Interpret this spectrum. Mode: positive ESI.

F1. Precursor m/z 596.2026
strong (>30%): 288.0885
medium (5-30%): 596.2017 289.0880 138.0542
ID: Tentative composition C27H34NO14+. Estimated probability 0.66. RT 1.5 min.
Peak formulas, by exact mass: 288.0885: C15H14NO5+; 289.0880: C19H13O3+; 596.2017: C27H34NO14+ (precursor)

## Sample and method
Instrument: Maxis II HD Bruker q-TOF
This injection: run type: standard
Project: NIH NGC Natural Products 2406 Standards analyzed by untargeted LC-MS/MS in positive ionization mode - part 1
